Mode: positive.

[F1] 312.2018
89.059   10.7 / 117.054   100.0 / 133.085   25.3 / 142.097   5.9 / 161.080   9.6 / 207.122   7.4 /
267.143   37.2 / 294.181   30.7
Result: Likely formula C13H26O7 ([M+NH4]+, ion C13H30NO7+). Estimated probability 0.90. RT = 3.0 min.
Possible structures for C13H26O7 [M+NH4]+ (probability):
- 0.08 CCOCCOCCOCCOCCOCC(=O)OC
- 0.07 CCOC(=O)CCOCCOCCOCCOCCO
- 0.85 something else
Peak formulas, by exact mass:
- 267.143 C11H23O7+ loss of C2H7N
- 207.122 C9H19O5+
- 161.080 C7H13O4+
- 133.085 C6H13O3+
- 117.054 C5H9O3+
- 89.059 C4H9O2+

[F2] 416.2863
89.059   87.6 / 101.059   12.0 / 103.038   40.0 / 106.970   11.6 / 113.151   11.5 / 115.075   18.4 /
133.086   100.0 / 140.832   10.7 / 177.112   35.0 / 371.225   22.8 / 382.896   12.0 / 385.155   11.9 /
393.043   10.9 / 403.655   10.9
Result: Likely formula C18H38O9 ([M+NH4]+, ion C18H42NO9+). Estimated probability 0.79. RT = 3.3 min.
Possible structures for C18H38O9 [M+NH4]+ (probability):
- 0.41 3,6,9,12,15,18,21,24-octaoxahexacosan-1-ol, CCOCCOCCOCCOCCOCCOCCOCCOCCO
- 0.59 something else
Peak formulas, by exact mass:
- 177.112 C8H17O4+
- 133.086 C6H13O3+
- 115.075 C6H11O2+
- 103.038 C4H7O3+
- 101.059 C5H9O2+
- 89.059 C4H9O2+

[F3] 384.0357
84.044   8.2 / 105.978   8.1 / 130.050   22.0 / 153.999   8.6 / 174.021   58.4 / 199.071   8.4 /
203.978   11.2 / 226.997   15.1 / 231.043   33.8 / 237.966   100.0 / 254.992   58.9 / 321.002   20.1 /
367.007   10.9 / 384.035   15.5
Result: Tentative composition C11H18N3O6S3+. Estimated probability 0.69. RT = 2.5 min.
Possible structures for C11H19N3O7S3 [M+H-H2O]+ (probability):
- 0.09 NC(CCC(=O)NC(CSSSCC(N)C(=O)O)C(=O)O)C(=O)O (in silico)
- 0.08 NC(CSSSCC(N)C(=O)NC(CCC(=O)O)C(=O)O)C(=O)O (in silico)
- 0.83 something else
Peak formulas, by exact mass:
- 384.035 C11H18N3O6S3+ precursor
- 367.007 C11H15N2O6S3+ loss of NH3
- 321.002 C10H13N2O4S3+ loss of CH5NO2
- 254.992 C6H11N2O3S3+
- 237.966 C6H8NO3S3+
- 231.043 C8H11N2O4S+
- 226.997 C5H11N2O2S3+
- 203.978 C6H6NO3S2+
- 199.071 C8H11N2O4+
- 174.021 C6H8NO3S+
- 153.999 C3H8NO2S2+
- 130.050 C5H8NO3+
- 84.044 C4H6NO+

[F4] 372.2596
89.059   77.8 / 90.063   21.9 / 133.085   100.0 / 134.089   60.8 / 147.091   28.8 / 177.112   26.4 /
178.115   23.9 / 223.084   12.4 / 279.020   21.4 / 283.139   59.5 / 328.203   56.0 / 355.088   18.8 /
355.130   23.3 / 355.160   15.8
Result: Tentatively CCOCCOCCOCCOCCOCCOCCOCCO (C16H34O8, [M+NH4]+). Much of the strong signal is not assigned to this ion. RT = 3.0 min

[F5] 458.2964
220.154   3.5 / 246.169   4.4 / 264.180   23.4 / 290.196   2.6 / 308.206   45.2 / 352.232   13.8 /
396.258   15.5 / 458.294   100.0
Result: Likely formula C20H43NO10 ([M+H]+, ion C20H44NO10+). Estimated probability 0.79. RT = 2.5 min.
Possible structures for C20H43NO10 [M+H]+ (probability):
- 0.15 OCCOCCOCCOCCN(CCOCCOCCO)CCOCCOCCO (in silico)
- 0.03 OCCOCCOCCOCCN(CCOCCO)CCOCCOCCOCCO (in silico)
- 0.82 something else
Peak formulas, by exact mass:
- 458.294 C20H44NO10+ precursor
- 396.258 C18H38NO8+ loss of C2H6O2
- 352.232 C16H34NO7+
- 308.206 C14H30NO6+
- 264.180 C12H26NO5+
- 246.169 C12H24NO4+
- 220.154 C10H22NO4+

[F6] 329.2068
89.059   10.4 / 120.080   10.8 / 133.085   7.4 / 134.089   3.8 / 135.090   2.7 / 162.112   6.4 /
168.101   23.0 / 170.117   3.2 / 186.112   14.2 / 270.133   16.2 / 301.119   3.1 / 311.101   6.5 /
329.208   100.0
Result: Fragments with one fitting formula: 170.117 C9H16NO2+, 168.101 C9H14NO2+, 162.112 C7H16NO3+, 133.085 C6H13O3+, 120.080 C8H10N+, 89.059 C4H9O2+. Possible markers: 133.085 (polyethylene glycol unit), 120.080 (phenylalanine immonium), 89.059 (polyethylene glycol unit). Candidate ion formulas, none certain: C16H29N2O5+, score 0.38. RT = 3.0 min

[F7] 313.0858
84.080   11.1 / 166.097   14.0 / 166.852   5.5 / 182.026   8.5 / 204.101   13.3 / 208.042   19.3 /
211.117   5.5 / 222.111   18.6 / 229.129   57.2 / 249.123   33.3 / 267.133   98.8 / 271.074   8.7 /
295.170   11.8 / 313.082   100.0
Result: The ion is C13H17N2O5S+. A better scan would help confirm this. RT = 2.7 min

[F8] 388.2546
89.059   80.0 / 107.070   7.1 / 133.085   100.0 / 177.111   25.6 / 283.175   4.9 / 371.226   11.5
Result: [M+NH4]+ of C16H34O9, probably Octaethylene glycol, OCCOCCOCCOCCOCCOCCOCCOCCO. Likely class: Organooxygen compounds. Estimated probability 0.89. RT = 3.2 min.
Possible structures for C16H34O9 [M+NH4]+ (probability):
- 0.89 Octaethylene glycol, OCCOCCOCCOCCOCCOCCOCCOCCO
- 0.11 something else
Peak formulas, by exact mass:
- 371.226 C16H35O9+ loss of NH3
- 177.111 C8H17O4+
- 133.085 C6H13O3+
- 107.070 C4H11O3+
- 89.059 C4H9O2+

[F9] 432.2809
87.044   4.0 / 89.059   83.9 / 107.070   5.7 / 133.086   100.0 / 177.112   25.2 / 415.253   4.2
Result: [M+NH4]+ of C18H38O10, probably Nonaethylene glycol, OCCOCCOCCOCCOCCOCCOCCOCCOCCO. Estimated probability 0.88. RT = 3.1 min.
Possible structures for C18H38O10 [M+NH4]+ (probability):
- 0.88 Nonaethylene glycol, OCCOCCOCCOCCOCCOCCOCCOCCOCCO
- 0.12 something else
Peak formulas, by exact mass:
- 415.253 C18H39O10+ loss of NH3
- 177.112 C8H17O4+
- 133.086 C6H13O3+
- 107.070 C4H11O3+
- 89.059 C4H9O2+
- 87.044 C4H7O2+

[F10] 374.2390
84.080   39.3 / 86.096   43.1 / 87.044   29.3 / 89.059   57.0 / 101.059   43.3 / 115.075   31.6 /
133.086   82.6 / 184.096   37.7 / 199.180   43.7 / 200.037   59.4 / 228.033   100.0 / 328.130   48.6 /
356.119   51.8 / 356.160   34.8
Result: The ion is C15H36NO9+. A better scan would help confirm this. RT = 2.8 min

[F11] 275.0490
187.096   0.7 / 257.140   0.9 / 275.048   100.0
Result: Tentative composition C13H11N2O3S+. A better scan would help confirm this. RT = 2.5 min

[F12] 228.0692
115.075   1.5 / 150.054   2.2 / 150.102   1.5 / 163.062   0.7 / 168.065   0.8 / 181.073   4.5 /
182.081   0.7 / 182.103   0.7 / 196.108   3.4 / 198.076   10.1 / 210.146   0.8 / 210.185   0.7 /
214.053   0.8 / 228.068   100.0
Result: Fragments with one fitting formula: 168.065 C8H10NO3+, 115.075 C6H11O2+. RT = 2.3 min

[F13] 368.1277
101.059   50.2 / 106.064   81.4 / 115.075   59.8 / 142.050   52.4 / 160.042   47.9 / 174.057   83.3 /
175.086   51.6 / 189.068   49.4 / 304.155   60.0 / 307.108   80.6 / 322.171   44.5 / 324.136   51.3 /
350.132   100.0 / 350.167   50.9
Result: The ion is C16H22N3O5S+. Estimated probability 0.96. RT = 2.3 min.
Peak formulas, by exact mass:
- 324.136 C15H22N3O3S+ loss of CO2
- 175.086 C10H11N2O+
- 174.057 C7H12NO2S+
- 160.042 C6H10NO2S+
- 142.050 C6H8NO3+
- 115.075 C6H11O2+
- 106.064 C7H8N+
- 101.059 C5H9O2+

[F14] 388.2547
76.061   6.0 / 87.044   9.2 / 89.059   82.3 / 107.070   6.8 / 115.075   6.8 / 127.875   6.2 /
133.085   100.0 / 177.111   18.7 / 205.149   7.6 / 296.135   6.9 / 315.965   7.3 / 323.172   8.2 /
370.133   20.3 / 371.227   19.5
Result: [M+NH4]+ of C16H34O9, probably Octaethylene glycol, OCCOCCOCCOCCOCCOCCOCCOCCO. Likely class: Organooxygen compounds. Estimated probability 0.89. RT = 2.9 min.
Possible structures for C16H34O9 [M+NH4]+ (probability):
- 0.89 Octaethylene glycol, OCCOCCOCCOCCOCCOCCOCCOCCO
- 0.11 something else
Peak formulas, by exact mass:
- 371.227 C16H35O9+ loss of NH3
- 177.111 C8H17O4+
- 133.085 C6H13O3+
- 115.075 C6H11O2+
- 107.070 C4H11O3+
- 89.059 C4H9O2+
- 87.044 C4H7O2+

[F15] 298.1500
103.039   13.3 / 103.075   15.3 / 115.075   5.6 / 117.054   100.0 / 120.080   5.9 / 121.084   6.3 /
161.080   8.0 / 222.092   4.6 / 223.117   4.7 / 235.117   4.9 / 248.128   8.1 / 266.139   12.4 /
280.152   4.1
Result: Tentatively COC(=O)COCCOCCOCCOCC(=O)O (C11H20O8, [M+NH4]+). Estimated probability 0.53. RT = 3.1 min.
Possible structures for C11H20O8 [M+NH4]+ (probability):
- 0.53 COC(=O)COCCOCCOCCOCC(=O)O
- 0.47 something else
Peak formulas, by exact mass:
- 235.117 C10H19O6+ loss of CH5NO2
- 223.117 C9H19O6+ loss of C2H5NO2
- 161.080 C7H13O4+
- 117.054 C5H9O3+
- 115.075 C6H11O2+
- 103.075 C5H11O2+
- 103.039 C4H7O3+

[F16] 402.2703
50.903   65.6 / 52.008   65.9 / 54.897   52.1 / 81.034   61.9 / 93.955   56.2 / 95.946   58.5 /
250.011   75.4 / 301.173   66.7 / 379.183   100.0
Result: Tentative composition C17H40NO9+. A better scan would help confirm this. RT = 2.7 min

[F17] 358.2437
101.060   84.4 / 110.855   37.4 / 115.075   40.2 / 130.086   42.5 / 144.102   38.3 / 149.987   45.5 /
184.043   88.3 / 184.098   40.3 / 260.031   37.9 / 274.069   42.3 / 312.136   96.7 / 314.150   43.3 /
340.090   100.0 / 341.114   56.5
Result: Tentative composition C15H36NO8+. A better scan would help confirm this. RT = 2.4 min

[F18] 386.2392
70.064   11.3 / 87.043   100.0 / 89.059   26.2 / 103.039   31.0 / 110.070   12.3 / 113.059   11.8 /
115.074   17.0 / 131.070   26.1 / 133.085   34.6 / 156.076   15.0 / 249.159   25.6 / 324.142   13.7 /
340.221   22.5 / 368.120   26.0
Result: Likely formula C16H32O9 ([M+NH4]+, ion C16H36NO9+). A better scan would help confirm this. Estimated probability 0.87. RT = 3.0 min.
Possible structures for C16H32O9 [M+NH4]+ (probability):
- 0.12 CCOC(=O)COCCOCCOCCOCCOCCOCCO
- 0.88 something else
Peak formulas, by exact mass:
- 133.085 C6H13O3+
- 131.070 C6H11O3+
- 115.074 C6H11O2+
- 113.059 C6H9O2+
- 103.039 C4H7O3+
- 89.059 C4H9O2+
- 87.043 C4H7O2+

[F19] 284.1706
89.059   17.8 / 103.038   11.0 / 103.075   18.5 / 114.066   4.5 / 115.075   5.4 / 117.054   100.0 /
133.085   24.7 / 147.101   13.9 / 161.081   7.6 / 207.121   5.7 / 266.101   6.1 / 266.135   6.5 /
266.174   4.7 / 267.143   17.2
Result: Tentatively COC(=O)COCCOCCOCCOCCO (C11H22O7, [M+NH4]+). Estimated probability 0.65. RT = 3.0 min.
Possible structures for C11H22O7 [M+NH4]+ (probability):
- 0.65 COC(=O)COCCOCCOCCOCCO
- 0.35 something else
Peak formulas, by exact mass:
- 267.143 C11H23O7+ loss of NH3
- 207.121 C9H19O5+ loss of C2H7NO2
- 147.101 C7H15O3+
- 133.085 C6H13O3+
- 117.054 C5H9O3+
- 115.075 C6H11O2+
- 103.075 C5H11O2+
- 103.038 C4H7O3+
- 89.059 C4H9O2+

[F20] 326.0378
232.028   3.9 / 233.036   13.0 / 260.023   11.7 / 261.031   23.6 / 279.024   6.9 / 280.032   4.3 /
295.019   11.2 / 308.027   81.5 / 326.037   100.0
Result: [M+H]+ of C11H11N5O3S2, probably Urothion, CSc1c(C(O)CO)sc2nc3nc(N)[nH]c(=O)c3nc12. Likely class: Pteridines and derivatives. Estimated probability 0.77. RT = 2.4 min.
Possible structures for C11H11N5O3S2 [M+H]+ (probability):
- 0.77 Urothion, CSc1c(C(O)CO)sc2nc3nc(N)[nH]c(=O)c3nc12
- 0.23 something else
Peak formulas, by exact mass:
- 326.037 C11H12N5O3S2+ precursor
- 308.027 C11H10N5O2S2+ loss of H2O
- 295.019 C10H9N5O2S2+•
- 280.032 C10H10N5OS2+ loss of CH2O2
- 261.031 C10H7N5O2S+•
- 260.023 C10H6N5O2S+ loss of CH6OS
- 232.028 C9H6N5OS+ loss of C2H6O2S

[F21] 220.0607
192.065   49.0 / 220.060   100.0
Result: Tentatively 4-hydroxy-8-methoxyquinoline-2-carboxylic acid, COc1cccc2c(O)cc(C(=O)O)nc12 (C11H9NO4, [M+H]+). Estimated probability 0.55. RT = 3.2 min.
Possible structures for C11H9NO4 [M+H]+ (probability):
- 0.55 4-hydroxy-8-methoxyquinoline-2-carboxylic acid, COc1cccc2c(O)cc(C(=O)O)nc12
- 0.45 something else
Peak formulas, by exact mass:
- 220.060 C11H10NO4+ precursor
- 192.065 C10H10NO3+ loss of CO

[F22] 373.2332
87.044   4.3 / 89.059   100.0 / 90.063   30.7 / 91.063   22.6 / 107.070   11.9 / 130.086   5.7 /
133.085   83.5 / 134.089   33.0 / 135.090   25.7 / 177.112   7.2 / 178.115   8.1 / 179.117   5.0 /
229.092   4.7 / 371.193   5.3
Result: Fragments with one fitting formula: 133.085 C6H13O3+, 130.086 C6H12NO2+, 107.070 C4H11O3+, 89.059 C4H9O2+. Possible markers: 133.085 (polyethylene glycol unit), 89.059 (polyethylene glycol unit). RT = 3.2 min

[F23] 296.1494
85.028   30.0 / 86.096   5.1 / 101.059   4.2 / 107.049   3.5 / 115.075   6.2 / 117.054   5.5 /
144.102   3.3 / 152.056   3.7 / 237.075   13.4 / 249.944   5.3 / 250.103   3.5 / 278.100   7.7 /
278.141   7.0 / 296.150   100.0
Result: Precursor loses C3H9N to 237.075. Candidate ion formulas, none certain: C15H22NO5+, score 0.92. If right, neutral C15H21NO5, [M+H]+. Under C15H22NO5+: fragments: 237.075 C12H13O5+, 144.102 C7H14NO2+, 117.054 C5H9O3+, 115.075 C6H11O2+, 107.049 C7H7O+, 101.059 C5H9O2+, 86.096 C5H12N+, 85.028 C4H5O2+. RT = 2.3 min

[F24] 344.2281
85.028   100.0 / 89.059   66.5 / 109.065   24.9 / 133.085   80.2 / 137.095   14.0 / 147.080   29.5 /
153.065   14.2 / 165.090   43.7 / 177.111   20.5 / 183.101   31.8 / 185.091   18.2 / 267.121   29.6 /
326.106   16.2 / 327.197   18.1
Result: Tentatively heptaethylene glycol, OCCOCCOCCOCCOCCOCCOCCO (C14H30O8, [M+NH4]+). A better scan would help confirm this. Estimated probability 0.54. RT = 2.5 min.
Possible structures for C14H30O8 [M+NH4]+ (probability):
- 0.54 heptaethylene glycol, OCCOCCOCCOCCOCCOCCOCCO
- 0.03 CCOC(O)COCCOCCOCCOCCOCCO
- 0.43 something else
Peak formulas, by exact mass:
- 183.101 C10H15O3+
- 177.111 C8H17O4+
- 165.090 C10H13O2+
- 147.080 C10H11O+
- 137.095 C9H13O+
- 133.085 C6H13O3+
- 109.065 C7H9O+
- 89.059 C4H9O2+
- 85.028 C4H5O2+

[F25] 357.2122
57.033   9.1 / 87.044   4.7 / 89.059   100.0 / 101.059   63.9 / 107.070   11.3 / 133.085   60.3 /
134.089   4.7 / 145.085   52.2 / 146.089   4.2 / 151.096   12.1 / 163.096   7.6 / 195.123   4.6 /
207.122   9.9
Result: Candidate ion formulas, none certain: C15H33O9+, score 0.69. If right, neutral C15H32O9, [M+H]+. Under C15H33O9+: main product ions: 207.122 C9H19O5+, 195.123 C8H19O5+, 163.096 C7H15O4+, 151.096 C6H15O4+, 145.085 C7H13O3+, 133.085 C6H13O3+, 107.070 C4H11O3+, 101.059 C5H9O2+, 89.059 C4H9O2+, 87.044 C4H7O2+, 57.033 C3H5O+. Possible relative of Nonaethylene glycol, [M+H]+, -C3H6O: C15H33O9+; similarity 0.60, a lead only. RT = 2.7 min

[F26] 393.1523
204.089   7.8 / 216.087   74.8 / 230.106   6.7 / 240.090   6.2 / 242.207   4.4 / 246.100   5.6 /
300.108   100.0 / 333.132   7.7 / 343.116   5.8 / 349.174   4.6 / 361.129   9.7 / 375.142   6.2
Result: Tentatively COC(=O)NC(C(=O)OC)C(O)Cc1c(C)nc2n(C)c3nc[nH]c3c(=O)n12 (C16H20N6O6, [M+H]+). Estimated probability 0.66. RT = 3.1 min.
Possible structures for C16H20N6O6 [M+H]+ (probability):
- 0.66 COC(=O)NC(C(=O)OC)C(O)Cc1c(C)nc2n(C)c3nc[nH]c3c(=O)n12
- 0.03 COC(=O)NC(CC(O)c1c(C)nc2n(C)c3nc[nH]c3c(=O)n12)C(=O)OC (in silico)
- 0.31 something else
Peak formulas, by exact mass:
- 300.108 C14H14N5O3+ loss of C2H7NO3
- 216.087 C10H10N5O+

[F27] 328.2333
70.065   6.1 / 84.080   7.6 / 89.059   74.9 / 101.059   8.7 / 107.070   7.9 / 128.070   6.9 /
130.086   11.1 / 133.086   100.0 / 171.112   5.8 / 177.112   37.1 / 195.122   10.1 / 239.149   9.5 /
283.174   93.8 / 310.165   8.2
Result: Tentatively CCOCCOCCOCCOCCOCCOCCO (C14H30O7, [M+NH4]+). Estimated probability 0.59. RT = 2.3 min.
Possible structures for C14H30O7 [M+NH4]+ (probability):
- 0.59 CCOCCOCCOCCOCCOCCOCCO
- 0.41 something else
Peak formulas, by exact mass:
- 283.174 C12H27O7+ loss of C2H7N
- 195.122 C8H19O5+
- 177.112 C8H17O4+
- 133.086 C6H13O3+
- 107.070 C4H11O3+
- 101.059 C5H9O2+
- 89.059 C4H9O2+

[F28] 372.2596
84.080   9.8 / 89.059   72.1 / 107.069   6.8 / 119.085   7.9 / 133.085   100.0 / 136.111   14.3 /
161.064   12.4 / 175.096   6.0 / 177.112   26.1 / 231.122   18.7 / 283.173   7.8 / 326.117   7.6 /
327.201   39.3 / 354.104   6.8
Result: Likely formula C16H34O8 ([M+NH4]+, ion C16H38NO8+). A better scan would help confirm this. Estimated probability 0.89. RT = 2.6 min.
Possible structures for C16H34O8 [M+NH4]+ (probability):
- 0.16 CCOCCOCCOCCOCCOCCOCCOCCO
- 0.84 something else
Peak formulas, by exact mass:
- 327.201 C14H31O8+ loss of C2H7N
- 177.112 C8H17O4+
- 175.096 C8H15O4+
- 133.085 C6H13O3+
- 119.085 C9H11+
- 107.069 C4H11O3+
- 89.059 C4H9O2+

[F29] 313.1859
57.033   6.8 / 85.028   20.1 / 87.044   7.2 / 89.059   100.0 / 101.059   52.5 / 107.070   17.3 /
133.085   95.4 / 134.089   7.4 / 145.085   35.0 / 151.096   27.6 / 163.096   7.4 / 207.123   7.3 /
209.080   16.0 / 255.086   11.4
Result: Candidate ion formulas, none certain: C13H29O8+, score 0.52. If right, neutral C13H28O8, [M+H]+. Under C13H29O8+: peaks explained: 207.123 C9H19O5+, 163.096 C7H15O4+, 151.096 C6H15O4+, 145.085 C7H13O3+, 133.085 C6H13O3+, 107.070 C4H11O3+, 101.059 C5H9O2+, 89.059 C4H9O2+, 87.044 C4H7O2+, 85.028 C4H5O2+, 57.033 C3H5O+. RT = 2.4 min

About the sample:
Source given for the study: environmental samples
Instrument: LTQ Orbitrap Elite
Material: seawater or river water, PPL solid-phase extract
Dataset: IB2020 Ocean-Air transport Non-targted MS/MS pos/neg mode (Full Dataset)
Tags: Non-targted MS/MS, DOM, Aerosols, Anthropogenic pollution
